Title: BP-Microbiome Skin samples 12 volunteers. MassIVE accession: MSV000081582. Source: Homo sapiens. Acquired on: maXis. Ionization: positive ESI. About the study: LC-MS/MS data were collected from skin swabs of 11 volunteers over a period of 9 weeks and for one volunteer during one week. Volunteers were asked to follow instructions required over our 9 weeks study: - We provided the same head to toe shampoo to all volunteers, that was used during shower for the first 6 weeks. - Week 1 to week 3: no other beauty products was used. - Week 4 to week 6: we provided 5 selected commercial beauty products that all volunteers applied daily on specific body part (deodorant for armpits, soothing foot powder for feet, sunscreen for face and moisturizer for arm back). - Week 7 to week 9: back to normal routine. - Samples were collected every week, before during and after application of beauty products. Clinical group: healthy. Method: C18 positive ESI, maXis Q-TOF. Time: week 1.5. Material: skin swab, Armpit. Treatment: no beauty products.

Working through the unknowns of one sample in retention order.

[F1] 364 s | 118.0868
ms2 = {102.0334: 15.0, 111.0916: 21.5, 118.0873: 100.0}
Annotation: Ion formula probably C5H12NO2+. This scan alone may not settle the call.

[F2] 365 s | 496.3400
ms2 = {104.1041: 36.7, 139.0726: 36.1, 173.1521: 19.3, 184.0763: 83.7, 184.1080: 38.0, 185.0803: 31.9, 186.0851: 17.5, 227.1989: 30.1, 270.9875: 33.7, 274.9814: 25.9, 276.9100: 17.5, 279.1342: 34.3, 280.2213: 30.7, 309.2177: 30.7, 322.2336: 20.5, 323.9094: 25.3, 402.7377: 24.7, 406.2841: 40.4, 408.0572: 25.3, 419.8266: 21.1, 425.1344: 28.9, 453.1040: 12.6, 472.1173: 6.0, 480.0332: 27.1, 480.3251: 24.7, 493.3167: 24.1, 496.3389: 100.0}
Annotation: Ion formula probably C24H51NO7P+.

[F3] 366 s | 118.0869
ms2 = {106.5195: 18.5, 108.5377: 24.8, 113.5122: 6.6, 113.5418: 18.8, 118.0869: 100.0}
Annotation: Ion formula probably C5H12NO2+. This scan alone may not settle the call.

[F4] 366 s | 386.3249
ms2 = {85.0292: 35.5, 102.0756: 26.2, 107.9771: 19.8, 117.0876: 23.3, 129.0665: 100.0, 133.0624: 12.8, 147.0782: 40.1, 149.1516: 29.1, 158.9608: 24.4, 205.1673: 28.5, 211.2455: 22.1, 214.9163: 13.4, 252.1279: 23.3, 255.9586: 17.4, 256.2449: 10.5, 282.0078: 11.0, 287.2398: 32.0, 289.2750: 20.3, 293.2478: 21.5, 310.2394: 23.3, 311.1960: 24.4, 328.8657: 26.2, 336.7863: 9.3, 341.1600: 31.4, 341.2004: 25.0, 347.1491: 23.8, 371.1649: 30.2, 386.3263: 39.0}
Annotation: Ion formula probably C22H44NO4+. This scan alone may not settle the call. Some main peaks are unassigned, so the spectrum may be mixed.

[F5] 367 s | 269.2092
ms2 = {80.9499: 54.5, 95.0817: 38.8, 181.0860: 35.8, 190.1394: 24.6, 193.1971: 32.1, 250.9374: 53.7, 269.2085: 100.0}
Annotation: Ion formula probably C16H29O3+. This scan alone may not settle the call. Some main peaks are unassigned, so the spectrum may be mixed.

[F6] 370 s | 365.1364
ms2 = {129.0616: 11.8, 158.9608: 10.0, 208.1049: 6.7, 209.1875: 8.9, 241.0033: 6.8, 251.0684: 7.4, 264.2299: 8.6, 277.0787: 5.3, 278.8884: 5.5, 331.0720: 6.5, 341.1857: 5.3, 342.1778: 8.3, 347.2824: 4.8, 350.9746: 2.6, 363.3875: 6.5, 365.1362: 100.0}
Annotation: Ion formula probably C20H22NaO5+. Another ion of the same compound would help confirm this.

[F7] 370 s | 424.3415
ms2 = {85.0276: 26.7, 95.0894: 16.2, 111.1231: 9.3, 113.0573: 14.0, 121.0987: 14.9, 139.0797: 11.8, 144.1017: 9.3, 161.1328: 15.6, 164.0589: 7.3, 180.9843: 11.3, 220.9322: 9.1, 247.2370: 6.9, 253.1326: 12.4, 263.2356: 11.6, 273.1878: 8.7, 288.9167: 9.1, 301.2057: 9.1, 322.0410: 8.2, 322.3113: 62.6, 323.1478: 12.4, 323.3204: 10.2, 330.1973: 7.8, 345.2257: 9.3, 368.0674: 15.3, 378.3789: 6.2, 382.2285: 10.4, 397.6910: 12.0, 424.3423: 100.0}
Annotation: Ion formula probably C25H46NO4+.

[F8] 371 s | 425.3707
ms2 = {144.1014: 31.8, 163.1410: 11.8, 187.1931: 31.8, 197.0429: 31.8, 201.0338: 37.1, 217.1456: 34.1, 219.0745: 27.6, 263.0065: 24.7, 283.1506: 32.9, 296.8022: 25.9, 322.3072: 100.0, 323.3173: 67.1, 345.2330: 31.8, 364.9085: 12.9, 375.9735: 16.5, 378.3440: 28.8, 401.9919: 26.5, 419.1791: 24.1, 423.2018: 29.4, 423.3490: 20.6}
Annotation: Ion formula probably C25H49N2O3+. This scan alone may not settle the call.

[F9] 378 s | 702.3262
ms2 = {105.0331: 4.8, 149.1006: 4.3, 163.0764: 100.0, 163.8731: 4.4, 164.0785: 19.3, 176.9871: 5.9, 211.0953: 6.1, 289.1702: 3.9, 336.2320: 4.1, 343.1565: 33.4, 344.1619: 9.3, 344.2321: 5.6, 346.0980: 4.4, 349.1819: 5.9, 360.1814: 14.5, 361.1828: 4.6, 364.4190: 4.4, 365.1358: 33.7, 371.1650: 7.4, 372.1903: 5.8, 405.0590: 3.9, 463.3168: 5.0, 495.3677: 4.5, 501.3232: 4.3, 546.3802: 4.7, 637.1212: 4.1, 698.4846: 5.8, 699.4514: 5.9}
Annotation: C40H48NO10+; most likely C20H22O5 as [2M+NH4]+. No structure assigned. Another ion of the same compound would help confirm this.
Fragment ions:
  105.0331: C7H5O+
  163.0764: C10H11O2+
  176.9871: CH5O10+
  211.0953: C11H15O4+
  336.2320: C23H30NO+
  360.1814: C20H26NO5+
  365.1358: C22H21O5+
  371.1650: C25H23O3+
  463.3168: C31H43O3+

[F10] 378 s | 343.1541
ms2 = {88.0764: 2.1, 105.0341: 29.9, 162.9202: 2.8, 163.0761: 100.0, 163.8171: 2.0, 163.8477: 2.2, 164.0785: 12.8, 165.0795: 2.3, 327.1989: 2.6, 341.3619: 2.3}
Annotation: Tentatively Di(propylene glycol) dibenzoate, CC(COCC(C)OC(=O)c1ccccc1)OC(=O)c1ccccc1 (C20H22O5, [M+H]+). This scan alone may not settle the call.
Fragment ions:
  105.0341: C7H5O+
  163.0761: C10H11O2+
Ranked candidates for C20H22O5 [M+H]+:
  Di(propylene glycol) dibenzoate, CC(COCC(C)OC(=O)c1ccccc1)OC(=O)c1ccccc1 (55%)
  2-(2-benzoyloxypropoxy)propyl benzoate, CC(COC(=O)c1ccccc1)OCC(C)OC(=O)c1ccccc1 (7%)
  3-(3-benzoyloxypropoxy)propyl benzoate, O=C(OCCCOCCCOC(=O)c1ccccc1)c1ccccc1 (5%)
  something else (33%)

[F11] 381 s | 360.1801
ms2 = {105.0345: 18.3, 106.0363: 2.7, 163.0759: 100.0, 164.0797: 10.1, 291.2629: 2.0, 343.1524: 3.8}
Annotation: Likely Di(propylene glycol) dibenzoate, CC(COCC(C)OC(=O)c1ccccc1)OC(=O)c1ccccc1 or a close isomer (C20H22O5, [M+NH4]+). Likely class: Benzene and substituted derivatives. This scan alone may not settle the call.
Fragment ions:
  105.0345: C7H5O+
  163.0759: C10H11O2+
Ranked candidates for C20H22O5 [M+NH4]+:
  Di(propylene glycol) dibenzoate, CC(COCC(C)OC(=O)c1ccccc1)OC(=O)c1ccccc1 (46%)
  2-(2-benzoyloxypropoxy)propyl benzoate, CC(COC(=O)c1ccccc1)OCC(C)OC(=O)c1ccccc1 (19%)
  2-(1-benzoyloxypropan-2-yloxy)propyl benzoate, CC(COC(=O)c1ccccc1)OC(C)COC(=O)c1ccccc1 (9%)
  3-(3-benzoyloxypropoxy)propyl benzoate, O=C(OCCCOCCCOC(=O)c1ccccc1)c1ccccc1 (8%)
  something else (18%)

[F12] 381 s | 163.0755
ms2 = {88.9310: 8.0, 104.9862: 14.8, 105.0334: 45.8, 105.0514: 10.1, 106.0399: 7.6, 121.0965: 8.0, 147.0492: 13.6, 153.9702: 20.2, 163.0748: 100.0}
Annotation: C10H11O2+; most likely C10H10O2 as [M+H]+. No structure assigned.

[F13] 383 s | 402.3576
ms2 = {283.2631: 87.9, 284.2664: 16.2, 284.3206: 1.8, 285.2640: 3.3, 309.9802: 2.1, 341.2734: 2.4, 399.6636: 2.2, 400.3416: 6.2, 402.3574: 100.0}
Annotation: [M]+ of C23H48NO4; a weak lead is 2-hexadecanoyloxyethyl-bis(2-hydroxyethyl)-methylazanium, CCCCCCCCCCCCCCCC(=O)OCC[N+](C)(CCO)CCO or something close to it. This scan alone may not settle the call.
Fragment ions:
  283.2631: C18H35O2+
  402.3574: precursor
Ranked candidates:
  2-hexadecanoyloxyethyl-bis(2-hydroxyethyl)-methylazanium, CCCCCCCCCCCCCCCC(=O)OCC[N+](C)(CCO)CCO as [M]+ (64%)
  2-[2-[2-(methylamino)ethoxy]ethoxy]ethyl hexadecanoate, CCCCCCCCCCCCCCCC(=O)OCCOCCOCCNC as [M+H]+ (3%)
  something else (33%)

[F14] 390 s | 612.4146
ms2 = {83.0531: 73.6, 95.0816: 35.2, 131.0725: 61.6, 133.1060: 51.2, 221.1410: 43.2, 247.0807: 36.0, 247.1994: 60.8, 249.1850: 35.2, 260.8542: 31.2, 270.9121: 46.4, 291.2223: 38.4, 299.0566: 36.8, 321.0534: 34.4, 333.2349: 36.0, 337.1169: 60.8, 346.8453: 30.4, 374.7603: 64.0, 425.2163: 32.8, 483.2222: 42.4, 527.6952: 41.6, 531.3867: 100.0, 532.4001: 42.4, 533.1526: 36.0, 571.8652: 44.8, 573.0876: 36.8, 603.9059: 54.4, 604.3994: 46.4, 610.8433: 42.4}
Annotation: Ion formula probably C31H59NNaO9+. Another ion of the same compound would help confirm this. Some main peaks are unassigned, so the spectrum may be mixed.

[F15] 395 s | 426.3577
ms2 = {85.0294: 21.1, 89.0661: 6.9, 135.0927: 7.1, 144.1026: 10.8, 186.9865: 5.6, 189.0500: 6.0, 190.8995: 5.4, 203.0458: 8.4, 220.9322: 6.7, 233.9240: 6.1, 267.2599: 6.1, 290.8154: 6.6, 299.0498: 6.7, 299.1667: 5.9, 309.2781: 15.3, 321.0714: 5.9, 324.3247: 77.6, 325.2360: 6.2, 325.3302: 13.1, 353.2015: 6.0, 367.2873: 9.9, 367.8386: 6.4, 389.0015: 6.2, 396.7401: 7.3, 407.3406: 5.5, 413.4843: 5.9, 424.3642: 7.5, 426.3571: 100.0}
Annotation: Ion formula probably C25H48NO4+. Likely class: Fatty Acyls.
Fragment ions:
  85.0294: C4H5O2+
  144.1026: C7H14NO2+
  309.2781: C20H37O2+
  324.3247: C21H42NO+
  325.2360: C19H33O4+
  367.2873: C22H39O4+
  426.3571: precursor

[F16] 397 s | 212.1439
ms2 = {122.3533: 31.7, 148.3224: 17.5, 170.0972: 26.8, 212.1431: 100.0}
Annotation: Ion formula C15H18N+; adduct and structure open. This scan alone may not settle the call.

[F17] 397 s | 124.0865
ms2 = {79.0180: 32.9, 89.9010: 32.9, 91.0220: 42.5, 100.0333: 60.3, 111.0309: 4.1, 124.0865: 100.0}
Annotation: Ion formula probably C6H10N3+. This scan alone may not settle the call.

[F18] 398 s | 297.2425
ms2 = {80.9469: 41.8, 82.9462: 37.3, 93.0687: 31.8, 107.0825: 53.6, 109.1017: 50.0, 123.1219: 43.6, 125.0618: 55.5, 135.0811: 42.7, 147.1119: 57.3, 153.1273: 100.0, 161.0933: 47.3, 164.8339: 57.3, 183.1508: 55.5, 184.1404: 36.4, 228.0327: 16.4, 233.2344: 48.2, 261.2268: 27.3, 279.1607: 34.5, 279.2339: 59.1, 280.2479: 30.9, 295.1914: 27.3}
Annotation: C18H33O3+; most likely C18H32O3 as [M+H]+. No structure assigned. Some main peaks are unassigned, so the spectrum may be mixed.

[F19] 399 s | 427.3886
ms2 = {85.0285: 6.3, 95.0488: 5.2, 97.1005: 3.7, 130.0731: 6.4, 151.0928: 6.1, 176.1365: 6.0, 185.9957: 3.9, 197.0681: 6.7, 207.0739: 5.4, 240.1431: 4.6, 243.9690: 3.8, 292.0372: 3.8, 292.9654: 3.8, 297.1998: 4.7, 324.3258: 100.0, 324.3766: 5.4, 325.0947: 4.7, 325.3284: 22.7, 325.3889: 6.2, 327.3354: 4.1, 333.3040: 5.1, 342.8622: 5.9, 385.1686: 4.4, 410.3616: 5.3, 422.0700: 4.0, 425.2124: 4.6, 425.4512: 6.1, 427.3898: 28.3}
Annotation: Ion formula probably C25H51N2O3+.
Fragment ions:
  85.0285: C4H5O2+
  95.0488: C6H7O+
  324.3258: C21H42NO+
  410.3616: C25H48NO3+
  427.3898: precursor
Ranked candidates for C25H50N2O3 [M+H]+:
  carboxymethyl-dimethyl-[3-(octadecanoylamino)propyl]azanium, CCCCCCCCCCCCCCCCCC(=O)NCCC[N+](C)(C)CC(=O)[O-] (30%)
  CC(C)CCCCCCCCCCCCCCC(=O)NCCC[N+](C)(C)CC(=O)[O-] (4%)
  something else (66%)
